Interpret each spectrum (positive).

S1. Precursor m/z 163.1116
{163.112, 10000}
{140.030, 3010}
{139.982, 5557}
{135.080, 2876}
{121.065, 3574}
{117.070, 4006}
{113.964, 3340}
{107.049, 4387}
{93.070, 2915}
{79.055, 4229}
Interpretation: Composition C11H15O+; not identified further. Retention time: 231 s.
Annotated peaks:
  79.055: C6H7+ (C5H8O lost)
  93.070: C7H9+ (C4H6O lost)
  107.049: C7H7O+ (C4H8 lost)
  117.070: C9H9+ (C2H6O lost)
  121.065: C8H9O+ (C3H6 lost)
  135.080: C9H11O+ (C2H4 lost)
  163.112: precursor

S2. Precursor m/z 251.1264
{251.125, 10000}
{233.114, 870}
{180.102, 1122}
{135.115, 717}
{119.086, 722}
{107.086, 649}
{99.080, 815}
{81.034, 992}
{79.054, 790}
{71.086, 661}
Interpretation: Ion formula probably C12H20NaO4+. Another ion of the same compound would help confirm this. Retention time: 230 s.
Annotated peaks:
  71.086: C5H11+
  79.054: C6H7+
  81.034: C5H5O+
  99.080: C6H11O+
  107.086: C8H11+
  119.086: C9H11+
  233.114: C12H18NaO3+ (H2O lost)
  251.125: precursor

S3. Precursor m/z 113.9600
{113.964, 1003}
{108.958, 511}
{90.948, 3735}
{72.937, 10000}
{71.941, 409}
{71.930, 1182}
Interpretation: Likely inorganic or metal-containing ion. Retention time: 222 s.

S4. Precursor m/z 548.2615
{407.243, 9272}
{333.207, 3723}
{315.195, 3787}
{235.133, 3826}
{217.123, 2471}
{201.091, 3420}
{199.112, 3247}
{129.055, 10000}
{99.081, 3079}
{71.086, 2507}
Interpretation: Losses from the precursor: C2H8NO4P to 407.243. Tentative formulas, best first: C25H43NO10P+ 0.58. If C25H43NO10P+: assigned ions: 407.243 C23H35O6+, 333.207 C20H29O4+, 315.195 C20H27O3+, 235.133 C14H19O3+, 217.123 C14H17O2+, 201.091 C13H13O2+, 199.112 C14H15O+, 129.055 C6H9O3+, 99.081 C6H11O+, 71.086 C5H11+. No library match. Retention time: 241 s.

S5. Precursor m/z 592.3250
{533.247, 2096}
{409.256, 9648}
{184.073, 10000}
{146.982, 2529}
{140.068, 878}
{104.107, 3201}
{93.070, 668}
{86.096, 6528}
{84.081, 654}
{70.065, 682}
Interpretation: Ion formula probably C26H52NNaO10P+. A better scan would help confirm this. Retention time: 218 s.
Annotated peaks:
  70.065: C4H8N+
  84.081: C5H10N+
  86.096: C5H12N+
  93.070: C7H9+
  104.107: C5H14NO+
  140.068: C5H11NNaO2+
  146.982: C2H5NaO4P+
  409.256: C21H38NaO6+
  533.247: C23H43NaO10P+ (C3H9N lost)

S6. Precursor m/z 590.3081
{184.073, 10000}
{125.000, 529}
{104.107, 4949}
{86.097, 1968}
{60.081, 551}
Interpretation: Ion formula probably C28H49NO10P+. Retention time: 229 s.
Annotated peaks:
  60.081: C3H10N+
  86.097: C5H12N+
  104.107: C5H14NO+
  125.000: C2H6O4P+
  184.073: C5H15NO4P+

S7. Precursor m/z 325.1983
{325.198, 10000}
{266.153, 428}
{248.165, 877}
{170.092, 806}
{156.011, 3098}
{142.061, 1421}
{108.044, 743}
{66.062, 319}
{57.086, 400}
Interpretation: Low-mass fragments fit 170.092 C7H12N3O2+, 142.061 C5H8N3O2+, 108.044 C6H6NO+. Formula: undetermined. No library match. Retention time: 245 s.

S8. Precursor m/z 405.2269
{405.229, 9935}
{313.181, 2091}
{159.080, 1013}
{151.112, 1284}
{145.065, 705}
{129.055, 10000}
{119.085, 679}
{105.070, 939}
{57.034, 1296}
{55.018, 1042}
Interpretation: Ion formula probably C23H33O6+. Retention time: 245 s.
Annotated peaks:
  55.018: C3H3O+
  57.034: C3H5O+
  105.070: C8H9+
  119.085: C9H11+
  129.055: C6H9O3+
  145.065: C10H9O+
  151.112: C10H15O+
  159.080: C11H11O+
  313.181: C20H25O3+ (C3H8O3 lost)
  405.229: precursor

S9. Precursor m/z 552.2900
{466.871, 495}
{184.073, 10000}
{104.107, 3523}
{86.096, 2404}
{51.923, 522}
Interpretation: Low-mass fragments fit 104.107 C5H14NO+, 86.096 C5H12N+. Possible markers: 104.107 (choline). Formula: undetermined. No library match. Retention time: 228 s.

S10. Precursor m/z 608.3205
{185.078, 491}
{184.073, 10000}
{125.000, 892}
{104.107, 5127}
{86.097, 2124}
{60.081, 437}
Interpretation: Low-mass fragments fit 104.107 C5H14NO+, 86.097 C5H12N+. Possible markers: 104.107 (choline). Tentative formulas, best first: C33H47NNaO8+ 0.18. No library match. Retention time: 232 s.

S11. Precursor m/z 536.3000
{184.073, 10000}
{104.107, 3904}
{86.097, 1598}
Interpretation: Low-mass fragments fit 104.107 C5H14NO+, 86.097 C5H12N+. Possible markers: 104.107 (choline). Tentative formulas, best first: C25H47NO9P+ 0.09. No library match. Retention time: 247 s.

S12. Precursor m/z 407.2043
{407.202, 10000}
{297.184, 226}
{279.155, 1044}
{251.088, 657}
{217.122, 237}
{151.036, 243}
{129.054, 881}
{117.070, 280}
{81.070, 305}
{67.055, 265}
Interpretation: Ion formula probably C20H32NaO7+. Retention time: 237 s.
Annotated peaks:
  67.055: C5H7+
  81.070: C6H9+
  117.070: C9H9+
  129.054: C6H9O3+
  151.036: C6H8NaO3+
  217.122: C14H17O2+
  251.088: C11H16NaO5+
  297.184: C18H26NaO2+
  407.202: precursor

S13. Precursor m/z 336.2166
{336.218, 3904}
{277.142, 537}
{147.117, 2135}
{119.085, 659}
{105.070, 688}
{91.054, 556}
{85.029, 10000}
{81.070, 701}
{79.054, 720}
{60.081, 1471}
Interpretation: Tentatively the lipid CAR 12:4 (C19H29NO4, [M+H]+). Retention time: 239 s.
Annotated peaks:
  60.081: C3H10N+
  79.054: C6H7+
  81.070: C6H9+
  85.029: C4H5O2+
  91.054: C7H7+
  105.070: C8H9+
  119.085: C9H11+
  147.117: C11H15+
  336.218: precursor

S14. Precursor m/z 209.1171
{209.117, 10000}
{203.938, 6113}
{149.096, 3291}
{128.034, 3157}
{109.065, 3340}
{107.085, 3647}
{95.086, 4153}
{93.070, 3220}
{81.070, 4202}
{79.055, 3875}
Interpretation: Composition C12H17O3+; not identified further. Retention time: 227 s.
Annotated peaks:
  79.055: C6H7+
  81.070: C6H9+
  93.070: C7H9+
  95.086: C7H11+
  107.085: C8H11+
  109.065: C7H9O+
  149.096: C10H13O+ (C2H4O2 lost)
  209.117: precursor

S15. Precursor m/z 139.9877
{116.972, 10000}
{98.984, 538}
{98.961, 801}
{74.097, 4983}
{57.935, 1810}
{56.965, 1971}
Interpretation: Likely inorganic or metal-containing ion. Retention time: 216 s.

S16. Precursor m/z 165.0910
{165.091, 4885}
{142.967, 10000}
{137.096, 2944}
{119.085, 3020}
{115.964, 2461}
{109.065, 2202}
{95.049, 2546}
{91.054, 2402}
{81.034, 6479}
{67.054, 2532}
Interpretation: Composition C10H13O2+; not identified further. Retention time: 211 s.
Annotated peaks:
  67.054: C5H7+ (C5H6O2 lost)
  81.034: C5H5O+ (C5H8O lost)
  91.054: C7H7+ (C3H6O2 lost)
  95.049: C6H7O+ (C4H6O lost)
  109.065: C7H9O+ (C3H4O lost)
  119.085: C9H11+ (CH2O2 lost)
  137.096: C9H13O+ (CO lost)
  165.091: precursor

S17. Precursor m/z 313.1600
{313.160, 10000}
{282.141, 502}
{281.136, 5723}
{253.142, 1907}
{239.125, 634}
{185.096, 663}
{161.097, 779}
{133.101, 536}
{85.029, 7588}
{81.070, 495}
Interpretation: Low-mass fragments fit 133.101 C10H13+, 85.029 C4H5O2+, 81.070 C6H9+. Formula: undetermined. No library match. Retention time: 234 s.

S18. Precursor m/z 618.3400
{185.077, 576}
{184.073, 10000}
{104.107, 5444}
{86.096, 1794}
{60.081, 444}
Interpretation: Low-mass fragments fit 104.107 C5H14NO+, 86.096 C5H12N+. Possible markers: 104.107 (choline). Formula: undetermined. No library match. Retention time: 244 s.

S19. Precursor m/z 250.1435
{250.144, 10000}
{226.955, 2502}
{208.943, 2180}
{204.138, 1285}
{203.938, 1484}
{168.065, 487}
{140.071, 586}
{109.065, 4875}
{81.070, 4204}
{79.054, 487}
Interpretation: Composition C14H20NO3+; not identified further. A better scan would help confirm this. Retention time: 242 s.
Annotated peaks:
  79.054: C6H7+
  81.070: C6H9+
  109.065: C7H9O+
  140.071: C7H10NO2+
  168.065: C8H10NO3+ (C6H10 lost)
  204.138: C13H18NO+ (CH2O2 lost)
  250.144: precursor

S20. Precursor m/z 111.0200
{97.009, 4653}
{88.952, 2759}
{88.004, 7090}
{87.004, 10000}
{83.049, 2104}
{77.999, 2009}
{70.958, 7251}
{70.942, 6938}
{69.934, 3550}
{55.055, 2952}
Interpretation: Formula: undetermined. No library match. Retention time: 212 s.

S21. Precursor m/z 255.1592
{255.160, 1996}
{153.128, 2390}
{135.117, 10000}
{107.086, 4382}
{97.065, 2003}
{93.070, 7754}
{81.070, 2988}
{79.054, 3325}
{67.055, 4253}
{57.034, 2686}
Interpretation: Likely formula C14H22O4 ([M+H]+, ion C14H23O4+). Retention time: 232 s.
Annotated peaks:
  57.034: C3H5O+
  67.055: C5H7+
  79.054: C6H7+
  81.070: C6H9+
  93.070: C7H9+
  97.065: C6H9O+
  107.086: C8H11+
  135.117: C10H15+
  153.128: C10H17O+
  255.160: precursor

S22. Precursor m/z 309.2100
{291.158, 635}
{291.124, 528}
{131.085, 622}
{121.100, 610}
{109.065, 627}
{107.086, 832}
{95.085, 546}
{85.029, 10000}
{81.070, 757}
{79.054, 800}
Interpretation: Low-mass fragments fit 131.085 C10H11+, 109.065 C7H9O+, 107.086 C8H11+, 95.085 C7H11+, 85.029 C4H5O2+, 81.070 C6H9+, 79.054 C6H7+. Formula: undetermined. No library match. Retention time: 235 s.

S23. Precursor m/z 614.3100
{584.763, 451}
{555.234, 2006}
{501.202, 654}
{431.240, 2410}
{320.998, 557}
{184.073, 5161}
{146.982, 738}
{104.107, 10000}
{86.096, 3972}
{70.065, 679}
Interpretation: Ion formula probably C30H49NO10P+. Retention time: 220 s.
Annotated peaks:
  70.065: C4H8N+
  86.096: C5H12N+
  104.107: C5H14NO+
  184.073: C5H15NO4P+
  431.240: C18H40O9P+
  501.202: C27H34O7P+
  555.234: C27H40O10P+ (C3H9N lost)

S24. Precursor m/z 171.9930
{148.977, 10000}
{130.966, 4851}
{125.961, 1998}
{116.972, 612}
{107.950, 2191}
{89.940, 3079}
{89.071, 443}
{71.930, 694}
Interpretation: Likely inorganic or metal-containing ion. Retention time: 236 s.

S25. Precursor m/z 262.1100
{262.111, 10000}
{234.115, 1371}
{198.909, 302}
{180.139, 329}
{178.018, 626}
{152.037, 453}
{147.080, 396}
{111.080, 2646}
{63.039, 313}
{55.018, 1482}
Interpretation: Losses from the precursor: CO to 234.115. Low-mass fragments fit 111.080 C7H11O+, 55.018 C3H3O+. Tentative formulas, best first: C11H20NO4S+ 0.37. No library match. Retention time: 208 s.

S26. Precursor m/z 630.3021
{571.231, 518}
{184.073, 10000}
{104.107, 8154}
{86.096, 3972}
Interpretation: Low-mass fragments fit 104.107 C5H14NO+, 86.096 C5H12N+. Possible markers: 104.107 (choline). Tentative formulas, best first: C30H49NO11P+ 0.16. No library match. Retention time: 235 s.

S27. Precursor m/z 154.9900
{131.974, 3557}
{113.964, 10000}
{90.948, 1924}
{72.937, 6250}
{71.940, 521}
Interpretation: Likely inorganic or metal-containing ion. Retention time: 235 s.

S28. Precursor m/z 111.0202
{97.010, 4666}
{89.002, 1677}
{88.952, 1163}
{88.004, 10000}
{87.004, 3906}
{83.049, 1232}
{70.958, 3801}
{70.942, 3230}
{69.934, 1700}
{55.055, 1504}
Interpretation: Formula: undetermined. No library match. Retention time: 242 s.

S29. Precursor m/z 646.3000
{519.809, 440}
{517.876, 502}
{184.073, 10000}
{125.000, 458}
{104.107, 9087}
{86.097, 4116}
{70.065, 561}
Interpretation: Low-mass fragments fit 104.107 C5H14NO+, 86.097 C5H12N+, 70.065 C4H8N+. Possible markers: 104.107 (choline). Tentative formulas, best first: C37H44NO9+ 0.17. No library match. Retention time: 206 s.

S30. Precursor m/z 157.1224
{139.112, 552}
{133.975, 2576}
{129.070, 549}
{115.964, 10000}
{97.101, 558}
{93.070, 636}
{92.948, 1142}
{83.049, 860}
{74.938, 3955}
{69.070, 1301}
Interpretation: Low-mass fragments fit 139.112 C9H15O+, 97.101 C7H13+, 83.049 C5H7O+, 69.070 C5H9+. Formula: undetermined. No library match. Retention time: 242 s.

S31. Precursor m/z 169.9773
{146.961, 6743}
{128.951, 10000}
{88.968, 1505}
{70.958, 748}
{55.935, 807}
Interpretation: Likely inorganic or metal-containing ion. Retention time: 244 s.

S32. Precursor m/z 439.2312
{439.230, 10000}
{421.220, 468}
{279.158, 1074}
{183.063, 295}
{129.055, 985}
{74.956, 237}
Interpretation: Likely formula C21H36O8 ([M+Na]+, ion C21H36NaO8+). A better scan would help confirm this. Retention time: 244 s.
Annotated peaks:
  129.055: C6H9O3+
  183.063: C7H12NaO4+
  279.158: C14H24NaO4+
  421.220: C21H34NaO7+ (H2O lost)
  439.230: precursor

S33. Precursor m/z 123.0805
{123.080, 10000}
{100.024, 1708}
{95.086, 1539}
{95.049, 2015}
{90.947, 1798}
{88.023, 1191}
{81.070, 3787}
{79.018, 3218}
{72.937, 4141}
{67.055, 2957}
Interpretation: Likely formula C8H10O ([M+H]+, ion C8H11O+). Retention time: 240 s.
Annotated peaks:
  67.055: C5H7+ (C3H4O lost)
  79.018: C5H3O+ (C3H8 lost)
  81.070: C6H9+ (C2H2O lost)
  95.049: C6H7O+ (C2H4 lost)
  95.086: C7H11+ (CO lost)
  123.080: precursor

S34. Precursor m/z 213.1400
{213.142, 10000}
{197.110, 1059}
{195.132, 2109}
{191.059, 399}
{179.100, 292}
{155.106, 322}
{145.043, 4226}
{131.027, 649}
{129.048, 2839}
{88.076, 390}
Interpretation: Formula: undetermined. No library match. Retention time: 215 s.

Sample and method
Source: Mus musculus
Acquired on: Q Exactive
Preparation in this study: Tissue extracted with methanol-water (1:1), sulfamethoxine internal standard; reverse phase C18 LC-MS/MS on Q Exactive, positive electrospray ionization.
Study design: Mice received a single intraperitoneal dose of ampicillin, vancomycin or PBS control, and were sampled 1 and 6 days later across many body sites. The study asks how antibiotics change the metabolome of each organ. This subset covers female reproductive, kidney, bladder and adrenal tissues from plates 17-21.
Sample: material: kidney; sex: female; extract: methanol-water (1:1); method: C18 reverse phase, positive ESI, Q Exactive
Title: ABX 3D Mouse Plates 17-21
